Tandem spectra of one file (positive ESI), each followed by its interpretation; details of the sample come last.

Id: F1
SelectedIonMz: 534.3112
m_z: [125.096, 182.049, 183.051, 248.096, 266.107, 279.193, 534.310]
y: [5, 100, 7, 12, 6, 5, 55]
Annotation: Fragments with one fitting formula: 125.096 C8H13O+. Formula: undetermined. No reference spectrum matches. RT 743 s.

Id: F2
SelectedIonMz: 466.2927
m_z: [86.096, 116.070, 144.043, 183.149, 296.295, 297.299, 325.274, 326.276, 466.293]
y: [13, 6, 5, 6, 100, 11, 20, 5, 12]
ion: ["C5H12N+", "C5H10NO2+", "C9H6NO+", null, "C19H38NO+", null, "C20H37O3+", null, "C22H45NO7P+ (precursor)"]
Annotation: Tentative composition C22H45NO7P+. RT 746 s.

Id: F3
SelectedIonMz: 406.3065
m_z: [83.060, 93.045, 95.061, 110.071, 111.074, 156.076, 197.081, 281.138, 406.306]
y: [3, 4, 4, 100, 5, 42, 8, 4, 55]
ion: [null, "C5H5N2+", null, "C5H8N3+", null, "C6H10N3O2+", null, null, "C23H40N3O3+ (precursor)"]
Annotation: Likely formula C23H39N3O3 ([M+H]+, ion C23H40N3O3+). RT 733 s.

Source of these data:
Organism or sample type: Pseudoalteromonas
Instrument: impact II
Material: bacterial culture from coral isolate
Extract: fresh (wet) material
